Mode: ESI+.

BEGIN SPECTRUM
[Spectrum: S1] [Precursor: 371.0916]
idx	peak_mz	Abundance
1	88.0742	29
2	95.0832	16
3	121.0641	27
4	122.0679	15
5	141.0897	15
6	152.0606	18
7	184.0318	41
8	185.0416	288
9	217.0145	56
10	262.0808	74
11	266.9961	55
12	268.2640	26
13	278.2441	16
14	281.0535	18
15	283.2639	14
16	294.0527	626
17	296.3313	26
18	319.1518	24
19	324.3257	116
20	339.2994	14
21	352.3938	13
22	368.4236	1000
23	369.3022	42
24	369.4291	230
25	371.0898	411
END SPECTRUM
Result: Ion formula probably C24H19S2+. Some main peaks are unassigned, so the spectrum may be mixed. Observed at 12.3 min.

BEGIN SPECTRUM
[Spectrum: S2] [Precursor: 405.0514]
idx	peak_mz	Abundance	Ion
1	118.0901	14
2	123.0752	13
3	129.0185	15
4	147.1158	11
5	152.0622	37
6	167.0577	11
7	185.0408	346	C12H9S+
8	186.0480	138	C12H10S+•
9	207.0009	13
10	216.0065	27
11	217.0081	30
12	219.0031	252	C12H8ClS+
13	220.9995	92
14	228.0898	17
15	230.1015	24
16	250.9747	60	C12H8ClS2+
17	251.9780	26
18	261.0735	109	C18H13S+
19	264.0708	36
20	266.0781	13
21	283.2646	42
22	296.0419	92	C18H13ClS+•
23	298.0376	54
24	328.0139	876	C18H13ClS2+•
25	330.0114	325
26	331.0125	80
27	343.1929	12
28	347.1619	10
29	349.1415	13
30	368.3833	17
31	390.3662	12
32	401.2836	9
33	402.4130	12
34	405.0525	1000	precursor
END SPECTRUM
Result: Likely formula C24H18ClS2 ([M]+, ion C24H18ClS2+). (p = 0.87). Observed at 12.4 min.
Structure candidates for C24H18ClS2 [M]+, most likely first: Clc1ccc(Sc2ccc([S+](c3ccccc3)c3ccccc3)cc2)cc1 (in silico) 18%; (4-chlorophenyl)-phenyl-(4-phenylsulfanylphenyl)sulfanium, Clc1ccc([S+](c2ccccc2)c2ccc(Sc3ccccc3)cc2)cc1 8%; other 74%

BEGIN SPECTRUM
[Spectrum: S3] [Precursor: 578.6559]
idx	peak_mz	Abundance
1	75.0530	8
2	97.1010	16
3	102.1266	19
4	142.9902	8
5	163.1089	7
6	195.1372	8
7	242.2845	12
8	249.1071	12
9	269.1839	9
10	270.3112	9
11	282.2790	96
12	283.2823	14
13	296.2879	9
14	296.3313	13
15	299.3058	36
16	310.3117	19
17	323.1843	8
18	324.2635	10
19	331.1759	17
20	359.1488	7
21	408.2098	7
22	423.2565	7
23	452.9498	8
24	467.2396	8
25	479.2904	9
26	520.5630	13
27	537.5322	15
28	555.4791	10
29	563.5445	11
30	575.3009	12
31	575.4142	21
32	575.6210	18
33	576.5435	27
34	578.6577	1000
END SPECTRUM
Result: Small ions: 102.1266 C6H16N+, 97.1010 C7H13+. Formula: undetermined. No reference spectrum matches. Observed at 12.3 min.

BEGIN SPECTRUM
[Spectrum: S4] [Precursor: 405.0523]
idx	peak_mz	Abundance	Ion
1	111.1156	11
2	141.0524	12
3	161.1287	12
4	174.0508	13
5	184.0327	65
6	185.0413	319	C12H9S+
7	195.1174	12
8	216.0048	42
9	219.0016	179	C12H8ClS+
10	220.9999	38
11	222.0034	25
12	229.0973	19
13	252.9702	30
14	255.1156	10
15	261.0698	72
16	262.0814	51
17	264.0696	31
18	283.2624	111
19	293.0439	14
20	296.0421	77	C18H13ClS+•
21	298.0381	22
22	328.0137	742	C18H13ClS2+•
23	330.0092	373
24	331.9369	12
25	332.0266	10
26	345.1617	10
27	349.1801	19
28	368.3885	21
29	391.2685	12
30	402.4053	19
31	403.2420	12
32	405.0521	1000	precursor
END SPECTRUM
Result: Likely formula C24H18ClS2 ([M]+, ion C24H18ClS2+). (p = 0.87). Observed at 12.3 min.
Structure candidates for C24H18ClS2 [M]+, most likely first: Clc1ccc(Sc2ccc([S+](c3ccccc3)c3ccccc3)cc2)cc1 (in silico) 18%; (4-chlorophenyl)-phenyl-(4-phenylsulfanylphenyl)sulfanium, Clc1ccc([S+](c2ccccc2)c2ccc(Sc3ccccc3)cc2)cc1 8%; other 74%

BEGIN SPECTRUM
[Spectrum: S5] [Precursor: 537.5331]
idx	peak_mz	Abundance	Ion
1	80.9440	17
2	90.9771	33
3	119.0483	17
4	147.0633	23
5	172.8586	17
6	195.9741	14
7	202.1145	15
8	225.1260	14
9	231.0386	18
10	231.9369	14
11	243.0051	13
12	250.1888	13
13	254.2495	48
14	256.2619	29
15	264.2698	22
16	273.7892	43
17	282.2787	1000	C18H36NO+
18	283.2838	247
19	284.2898	48
20	289.7893	21
21	299.3061	238	C18H39N2O+
22	310.3026	30
23	318.7928	85
24	319.8019	42
25	360.3282	14
26	363.7907	85
27	369.2458	16
28	381.8088	27
29	406.7736	14
30	408.7863	145
31	413.3338	15
32	453.7791	91
33	481.2654	17
34	497.9900	14
35	535.8177	15
36	537.5321	97	precursor
END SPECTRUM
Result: [M+H]+ of C34H68N2O2; a weak lead is N-[2-(hexadecanoylamino)ethyl]hexadecanamide, CCCCCCCCCCCCCCCC(=O)NCCNC(=O)CCCCCCCCCCCCCCC or something close to it. (p = 0.51). Observed at 12.5 min.
Structure candidates for C34H68N2O2 [M+H]+, most likely first: N-[2-(hexadecanoylamino)ethyl]hexadecanamide, CCCCCCCCCCCCCCCC(=O)NCCNC(=O)CCCCCCCCCCCCCCC 32%; 18-(hexadecanoylamino)octadecanamide, CCCCCCCCCCCCCCCC(=O)NCCCCCCCCCCCCCCCCCC(N)=O 5%; N-[1-(hexadecanoylamino)ethyl]hexadecanamide, CCCCCCCCCCCCCCCC(=O)NC(C)NC(=O)CCCCCCCCCCCCCCC 4%; 2-pentyl-N-[2-(2-pentylundecanoylamino)ethyl]undecanamide, CCCCCCCCCC(CCCCC)C(=O)NCCNC(=O)C(CCCCC)CCCCCCCCC 3%; other 56%

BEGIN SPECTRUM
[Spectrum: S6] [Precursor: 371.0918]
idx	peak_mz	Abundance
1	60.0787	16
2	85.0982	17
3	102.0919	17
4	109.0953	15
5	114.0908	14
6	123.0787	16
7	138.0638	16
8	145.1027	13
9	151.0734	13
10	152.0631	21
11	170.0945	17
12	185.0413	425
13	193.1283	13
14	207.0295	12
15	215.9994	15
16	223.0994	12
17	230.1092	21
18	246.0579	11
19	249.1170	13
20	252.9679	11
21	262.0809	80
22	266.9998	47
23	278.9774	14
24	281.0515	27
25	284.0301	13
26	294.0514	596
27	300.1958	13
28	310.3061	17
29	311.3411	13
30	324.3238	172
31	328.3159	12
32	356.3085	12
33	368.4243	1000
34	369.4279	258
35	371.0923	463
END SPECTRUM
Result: Ion formula probably C24H19S2+. Observed at 12.4 min.

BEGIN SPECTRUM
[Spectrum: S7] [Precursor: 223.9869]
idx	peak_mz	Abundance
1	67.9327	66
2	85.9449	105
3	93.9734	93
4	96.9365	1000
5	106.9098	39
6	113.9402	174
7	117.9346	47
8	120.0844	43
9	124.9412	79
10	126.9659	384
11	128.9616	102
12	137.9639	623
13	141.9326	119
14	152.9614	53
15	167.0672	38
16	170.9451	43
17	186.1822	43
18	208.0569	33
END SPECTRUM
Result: Likely inorganic or metal-containing ion. (p = 0.80). Observed at 12.6 min.

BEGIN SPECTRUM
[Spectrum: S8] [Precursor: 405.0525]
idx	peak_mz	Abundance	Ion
1	89.0580	17
2	109.1068	17
3	141.0917	12
4	142.9642	11
5	152.0616	37
6	163.1574	13
7	185.0408	378	C12H9S+
8	186.0504	140
9	216.0057	34
10	217.0119	12
11	219.0031	280	C12H8ClS+
12	220.9971	104
13	228.0939	15
14	229.1901	11
15	249.0397	12
16	250.9762	62
17	252.9685	28
18	261.0750	124
19	264.0651	10
20	266.0687	16
21	273.1710	13
22	283.2633	66
23	293.0451	38
24	295.0331	28
25	296.0425	93
26	328.0145	1000	C18H13ClS2+•
27	330.0115	393
28	331.0146	99
29	344.2495	10
30	368.3918	12
31	402.3644	18
32	403.3496	15
33	405.0531	837	precursor
END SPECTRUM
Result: Likely formula C24H18ClS2 ([M]+, ion C24H18ClS2+). (p = 0.87). Observed at 12.3 min.
Structure candidates for C24H18ClS2 [M]+, most likely first: Clc1ccc(Sc2ccc([S+](c3ccccc3)c3ccccc3)cc2)cc1 (in silico) 18%; (4-chlorophenyl)-phenyl-(4-phenylsulfanylphenyl)sulfanium, Clc1ccc([S+](c2ccccc2)c2ccc(Sc3ccccc3)cc2)cc1 8%; other 74%

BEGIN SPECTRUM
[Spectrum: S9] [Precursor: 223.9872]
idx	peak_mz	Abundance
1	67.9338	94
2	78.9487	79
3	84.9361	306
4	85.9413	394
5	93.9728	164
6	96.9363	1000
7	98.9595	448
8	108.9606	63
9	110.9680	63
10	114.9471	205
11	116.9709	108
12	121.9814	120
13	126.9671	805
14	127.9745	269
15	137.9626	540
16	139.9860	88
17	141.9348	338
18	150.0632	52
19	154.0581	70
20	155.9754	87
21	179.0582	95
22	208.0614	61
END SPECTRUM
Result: Likely inorganic or metal-containing ion. (p = 0.80). Observed at 12.6 min.

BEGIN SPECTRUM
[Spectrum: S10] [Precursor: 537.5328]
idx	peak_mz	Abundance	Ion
1	88.0749	13
2	105.0696	15
3	133.0870	16
4	254.2469	29
5	256.2658	16
6	273.7957	17
7	281.2940	143	C18H37N2+
8	282.2784	1000	C18H36NO+
9	299.3055	216	C18H39N2O+
10	311.2907	29
11	318.7953	35
12	363.7900	29
13	408.7902	17
14	453.7794	19
15	537.5345	75	precursor
END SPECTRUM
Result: [M+H]+ of C34H68N2O2; probably N-[2-(hexadecanoylamino)ethyl]hexadecanamide, CCCCCCCCCCCCCCCC(=O)NCCNC(=O)CCCCCCCCCCCCCCC or a near isomer. (p = 0.72). Observed at 12.5 min.
Structure candidates for C34H68N2O2 [M+H]+, most likely first: N-[2-(hexadecanoylamino)ethyl]hexadecanamide, CCCCCCCCCCCCCCCC(=O)NCCNC(=O)CCCCCCCCCCCCCCC 72%; 2-hexyl-N-[2-(2-hexyldecanoylamino)ethyl]decanamide, CCCCCCCCC(CCCCCC)C(=O)NCCNC(=O)C(CCCCCC)CCCCCCCC 4%; other 24%

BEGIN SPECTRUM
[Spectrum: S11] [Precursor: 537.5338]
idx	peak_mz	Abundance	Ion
1	254.2506	12
2	281.2950	170	C18H37N2+
3	282.2794	1000	C18H36NO+
4	283.2829	194
5	284.2851	17
6	299.3053	221	C18H39N2O+
7	300.3089	42
8	537.5337	44	precursor
END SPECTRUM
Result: [M+H]+ of C34H68N2O2; a weak lead is N-[2-(hexadecanoylamino)ethyl]hexadecanamide, CCCCCCCCCCCCCCCC(=O)NCCNC(=O)CCCCCCCCCCCCCCC or something close to it. Likely class: Fatty Acyls. (p = 0.68). Observed at 12.2 min.
Structure candidates for C34H68N2O2 [M+H]+, most likely first: N-[2-(hexadecanoylamino)ethyl]hexadecanamide, CCCCCCCCCCCCCCCC(=O)NCCNC(=O)CCCCCCCCCCCCCCC 68%; other 32%

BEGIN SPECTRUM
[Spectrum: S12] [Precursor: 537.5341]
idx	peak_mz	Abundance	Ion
1	281.2948	166	C18H37N2+
2	282.2795	1000	C18H36NO+
3	283.2822	223
4	284.2857	20
5	299.3055	215	C18H39N2O+
6	300.3088	40
7	310.3094	13
8	537.5353	43	precursor
END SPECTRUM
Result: [M+H]+ of C34H68N2O2; a weak lead is N-[2-(hexadecanoylamino)ethyl]hexadecanamide, CCCCCCCCCCCCCCCC(=O)NCCNC(=O)CCCCCCCCCCCCCCC or something close to it. (p = 0.68). Observed at 12.3 min.
Structure candidates for C34H68N2O2 [M+H]+, most likely first: N-[2-(hexadecanoylamino)ethyl]hexadecanamide, CCCCCCCCCCCCCCCC(=O)NCCNC(=O)CCCCCCCCCCCCCCC 68%; other 32%

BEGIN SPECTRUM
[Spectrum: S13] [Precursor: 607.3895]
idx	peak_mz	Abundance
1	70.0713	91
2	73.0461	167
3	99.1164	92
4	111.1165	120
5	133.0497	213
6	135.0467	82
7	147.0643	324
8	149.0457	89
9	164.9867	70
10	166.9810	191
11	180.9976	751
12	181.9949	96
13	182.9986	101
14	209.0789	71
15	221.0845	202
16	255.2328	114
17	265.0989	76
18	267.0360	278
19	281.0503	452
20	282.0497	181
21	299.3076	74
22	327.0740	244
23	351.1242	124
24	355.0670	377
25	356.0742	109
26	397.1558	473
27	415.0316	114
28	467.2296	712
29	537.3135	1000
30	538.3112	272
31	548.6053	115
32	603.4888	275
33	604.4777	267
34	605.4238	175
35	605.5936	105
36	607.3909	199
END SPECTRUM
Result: Small ions: 111.1165 C8H15+, 99.1164 C7H15+. Formula: undetermined. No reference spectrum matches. Observed at 12.2 min.

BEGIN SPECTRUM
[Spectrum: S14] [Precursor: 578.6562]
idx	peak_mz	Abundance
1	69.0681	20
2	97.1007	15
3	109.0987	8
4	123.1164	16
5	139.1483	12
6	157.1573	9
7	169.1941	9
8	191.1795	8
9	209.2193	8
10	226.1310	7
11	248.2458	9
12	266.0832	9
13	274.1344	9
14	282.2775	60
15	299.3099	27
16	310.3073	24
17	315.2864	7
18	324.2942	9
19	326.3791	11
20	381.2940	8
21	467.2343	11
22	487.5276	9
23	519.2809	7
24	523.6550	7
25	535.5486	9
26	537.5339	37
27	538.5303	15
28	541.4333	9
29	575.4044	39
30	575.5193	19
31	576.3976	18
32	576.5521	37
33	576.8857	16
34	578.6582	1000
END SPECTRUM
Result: Small ions: 169.1941 C12H25+, 139.1483 C10H19+, 123.1164 C9H15+, 97.1007 C7H13+. Formula: undetermined. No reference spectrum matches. Observed at 12.4 min.

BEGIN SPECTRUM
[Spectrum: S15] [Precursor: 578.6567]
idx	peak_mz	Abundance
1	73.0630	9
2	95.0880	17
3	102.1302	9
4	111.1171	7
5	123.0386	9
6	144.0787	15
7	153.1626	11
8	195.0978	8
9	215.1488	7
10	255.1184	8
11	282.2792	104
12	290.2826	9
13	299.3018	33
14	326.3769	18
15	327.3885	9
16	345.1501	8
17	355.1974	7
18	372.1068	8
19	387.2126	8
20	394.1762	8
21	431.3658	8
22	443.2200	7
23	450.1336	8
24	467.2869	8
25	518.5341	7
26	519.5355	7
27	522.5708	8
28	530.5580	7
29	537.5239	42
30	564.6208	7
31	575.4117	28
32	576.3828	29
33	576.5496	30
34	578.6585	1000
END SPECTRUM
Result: Small ions: 153.1626 C11H21+, 111.1171 C8H15+. Formula: undetermined. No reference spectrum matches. Observed at 12.3 min.

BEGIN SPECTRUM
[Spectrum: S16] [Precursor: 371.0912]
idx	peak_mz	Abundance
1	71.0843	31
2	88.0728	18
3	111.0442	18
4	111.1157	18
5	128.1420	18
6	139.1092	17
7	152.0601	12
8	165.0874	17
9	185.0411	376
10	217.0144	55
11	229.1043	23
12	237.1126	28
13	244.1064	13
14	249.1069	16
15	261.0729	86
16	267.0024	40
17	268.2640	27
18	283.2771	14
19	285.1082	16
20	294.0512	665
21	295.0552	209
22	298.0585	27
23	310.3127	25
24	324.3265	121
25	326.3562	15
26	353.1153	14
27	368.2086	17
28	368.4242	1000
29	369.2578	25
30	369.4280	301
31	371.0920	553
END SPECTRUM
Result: Ion formula probably C24H19S2+. Observed at 12.4 min.

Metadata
Mass spectrometer: impact
Run type: standard
Material: Pseudomonas aeruginosa secondary metabolite standards (PA mix)
Data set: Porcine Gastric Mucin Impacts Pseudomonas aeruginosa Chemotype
